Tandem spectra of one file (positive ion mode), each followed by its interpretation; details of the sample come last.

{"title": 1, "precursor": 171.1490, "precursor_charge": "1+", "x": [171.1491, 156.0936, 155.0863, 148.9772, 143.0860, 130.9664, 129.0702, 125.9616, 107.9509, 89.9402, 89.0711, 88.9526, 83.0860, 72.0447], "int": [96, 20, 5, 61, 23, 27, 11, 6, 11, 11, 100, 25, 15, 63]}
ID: Tentatively 3-Cyclohexyl-1,1-dimethylurea, CN(C)C(=O)NC1CCCCC1 (C9H18N2O, [M+H]+). It comes off at 274 s.

{"title": 2, "precursor": 194.1174, "precursor_charge": "1+", "x": [194.1177, 147.1169, 135.0441, 130.9889, 112.9785, 111.9686, 107.0488, 71.9522, 58.0657], "int": [100, 5, 63, 13, 10, 6, 3, 24, 21], "label": ["precursor", "", "C8H7O2+ (loss of C3H9N)", "", "", "", "C7H7O+ (loss of C4H9NO)", "", "C3H8N+ (loss of C8H8O2)"]}
ID: Likely formula C11H16NO2 ([M]+, ion C11H16NO2+). It comes off at 279 s.
Possible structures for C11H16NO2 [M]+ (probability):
(4-carboxyphenyl)methyl-trimethylazanium, C[N+](C)(C)Cc1ccc(C(=O)O)cc1 0.48
(3-carboxyphenyl)methyl-trimethylazanium, C[N+](C)(C)Cc1cccc(C(=O)O)c1 0.03
something else 0.49

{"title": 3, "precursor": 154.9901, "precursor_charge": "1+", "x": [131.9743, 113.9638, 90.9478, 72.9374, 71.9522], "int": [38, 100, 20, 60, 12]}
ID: Likely inorganic or metal-containing ion. It comes off at 278 s.

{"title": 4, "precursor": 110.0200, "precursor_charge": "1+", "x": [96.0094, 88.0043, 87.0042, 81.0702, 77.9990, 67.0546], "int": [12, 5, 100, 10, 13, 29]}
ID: Formula: undetermined. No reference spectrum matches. It comes off at 275 s.

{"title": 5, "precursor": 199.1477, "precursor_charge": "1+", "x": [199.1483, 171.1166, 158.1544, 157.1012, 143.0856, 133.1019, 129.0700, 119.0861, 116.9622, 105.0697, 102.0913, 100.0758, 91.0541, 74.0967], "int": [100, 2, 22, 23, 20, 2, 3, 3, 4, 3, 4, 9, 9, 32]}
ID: Tentative composition C15H19+. It comes off at 281 s.

{"title": 6, "precursor": 359.2577, "precursor_charge": "1+", "x": [359.2593, 342.2498, 341.2474, 323.2363, 213.1634, 171.1170, 159.1169, 147.1168, 121.1011, 109.1013, 107.0854, 95.0857, 81.0702, 67.0546], "int": [17, 10, 100, 10, 8, 21, 18, 9, 9, 10, 8, 9, 10, 8], "label": ["precursor", "", "C23H33O2+ (loss of H2O)", "C23H31O+ (loss of 2 H2O)", "C16H21+ (loss of C7H14O3)", "C13H15+ (loss of C10H20O3)", "C12H15+", "C11H15+", "C9H13+", "C8H13+", "C8H11+", "C7H11+", "C6H9+", "C5H7+"]}
ID: Likely Norcholic acid, CC(CC(=O)O)C1CCC2C3C(O)CC4CC(O)CCC4(C)C3CC(O)C12C (C23H38O5, [M+H-2H2O]+). Class: Steroids and steroid derivatives. It comes off at 273 s.
Possible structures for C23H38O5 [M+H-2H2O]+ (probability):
Norcholic acid, CC(CC(=O)O)C1CCC2C3C(O)CC4CC(O)CCC4(C)C3CC(O)C12C 0.75
Noravicholic acid, CC(CC(=O)O)C1C(O)CC2C3C(O)CC4CC(O)CCC4(C)C3CCC21C 0.05
something else 0.20

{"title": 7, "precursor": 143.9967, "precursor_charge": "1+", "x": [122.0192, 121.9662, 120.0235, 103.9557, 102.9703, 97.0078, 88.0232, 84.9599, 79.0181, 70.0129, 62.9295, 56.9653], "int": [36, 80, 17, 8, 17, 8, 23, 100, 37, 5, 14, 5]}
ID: Likely inorganic or metal-containing ion. A better scan would help confirm this. It comes off at 284 s.

{"title": 8, "precursor": 625.3053, "precursor_charge": "1+", "x": [500.2197, 335.1414, 333.1263, 293.1850, 291.1708, 289.1368, 275.1747, 273.1603, 210.0584, 166.0864, 166.0691, 150.0911, 148.0758, 126.0914], "int": [24, 12, 12, 14, 30, 25, 62, 61, 35, 39, 26, 85, 100, 12], "label": ["C26H34N3O5S+ (loss of C7H11NO)", "C17H23N2O3S+", "", "C16H25N2O3+", "C16H23N2O3+", "C16H21N2OS+", "C16H23N2O2+", "C16H21N2O2+", "C10H12NO2S+", "C9H12NO2+", "C9H12NS+", "C9H12NO+", "C9H10NO+", "C7H12NO+"]}
ID: Likely formula C33H44N4O6S ([M+H]+, ion C33H45N4O6S+). Class: Tetrapyrroles and derivatives. It comes off at 276 s.

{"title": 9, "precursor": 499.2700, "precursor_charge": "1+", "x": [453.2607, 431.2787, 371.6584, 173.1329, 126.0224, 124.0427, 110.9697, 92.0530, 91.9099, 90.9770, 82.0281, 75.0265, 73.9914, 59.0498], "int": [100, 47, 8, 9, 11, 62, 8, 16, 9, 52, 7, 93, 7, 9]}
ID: Low-mass fragments fit 173.1329 C13H17+, 82.0281 C4H4NO+, 59.0498 C3H7O+. Formula: undetermined. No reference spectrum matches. It comes off at 274 s.

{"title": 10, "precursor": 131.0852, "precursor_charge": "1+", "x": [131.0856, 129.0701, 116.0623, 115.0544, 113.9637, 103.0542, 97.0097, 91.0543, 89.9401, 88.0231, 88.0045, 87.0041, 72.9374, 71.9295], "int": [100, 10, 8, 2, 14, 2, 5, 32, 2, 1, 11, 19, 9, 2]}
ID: Tentative composition C10H11+. It comes off at 282 s.

{"title": 11, "precursor": 303.1697, "precursor_charge": "1+", "x": [303.1696, 285.1581, 256.2144, 244.1529, 243.1494, 228.1240, 180.1019, 166.0868, 148.0758, 124.0758, 120.0808], "int": [100, 3, 4, 4, 88, 3, 48, 15, 7, 17, 3], "label": ["precursor", "", "", "", "C15H19N2O+ (loss of C2H4O2)", "", "C10H14NO2+ (loss of C7H9NO)", "C9H12NO2+ (loss of C8H11NO)", "C9H10NO+ (loss of C8H13NO2)", "C7H10NO+ (loss of C10H13NO2)", ""]}
ID: Likely formula C17H22N2O3 ([M+H]+, ion C17H23N2O3+). It comes off at 275 s.
Possible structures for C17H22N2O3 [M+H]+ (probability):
CCC1=C(C)C(=O)NC1=Cc1[nH]c(C)c(CCC(=O)O)c1C 0.17
CCC1=C(C)C(=O)NC1=Cc1[nH]c(C)c(CC(=O)OC)c1C 0.04
C=CC1=C(C)C(Cc2[nH]cc(CCC(=O)OC)c2C)NC1=O 0.04
something else 0.75

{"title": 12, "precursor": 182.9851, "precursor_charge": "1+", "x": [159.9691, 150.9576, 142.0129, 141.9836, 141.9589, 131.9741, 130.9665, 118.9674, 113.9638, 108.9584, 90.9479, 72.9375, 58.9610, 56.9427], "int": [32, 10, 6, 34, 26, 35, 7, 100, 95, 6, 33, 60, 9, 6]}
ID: Likely inorganic or metal-containing ion. It comes off at 285 s.

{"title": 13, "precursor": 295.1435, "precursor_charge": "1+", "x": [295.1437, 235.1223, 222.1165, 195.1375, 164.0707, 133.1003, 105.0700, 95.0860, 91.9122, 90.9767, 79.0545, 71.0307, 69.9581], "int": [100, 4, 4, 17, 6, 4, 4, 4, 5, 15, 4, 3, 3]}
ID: Tentative composition C18H19N2O2+. A better scan would help confirm this. It comes off at 288 s.

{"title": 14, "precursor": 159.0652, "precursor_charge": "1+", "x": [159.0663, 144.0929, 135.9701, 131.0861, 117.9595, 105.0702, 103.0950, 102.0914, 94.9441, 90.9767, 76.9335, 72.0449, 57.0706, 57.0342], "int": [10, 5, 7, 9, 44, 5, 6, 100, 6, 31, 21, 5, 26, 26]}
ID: Tentative composition C7H11O4+. The call may need more than this one scan. It comes off at 286 s.

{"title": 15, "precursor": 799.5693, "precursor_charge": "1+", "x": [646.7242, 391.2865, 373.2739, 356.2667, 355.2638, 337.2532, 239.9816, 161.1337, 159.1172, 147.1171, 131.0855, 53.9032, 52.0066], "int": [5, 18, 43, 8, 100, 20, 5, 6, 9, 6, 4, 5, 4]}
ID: Low-mass fragments fit 159.1172 C12H15+, 147.1171 C11H15+. Formula: undetermined. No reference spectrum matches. It comes off at 282 s.

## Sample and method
Source: Rattus norvegicus
MS platform: Q Exactive
Study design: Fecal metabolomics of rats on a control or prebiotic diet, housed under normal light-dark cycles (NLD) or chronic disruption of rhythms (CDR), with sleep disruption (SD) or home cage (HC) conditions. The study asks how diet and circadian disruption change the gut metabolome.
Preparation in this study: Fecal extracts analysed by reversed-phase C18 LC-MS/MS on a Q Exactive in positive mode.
Run details: material: feces; setting: chronic disruption of rhythms; treatment: control diet
Project: ONR Primary - Rat - fecal
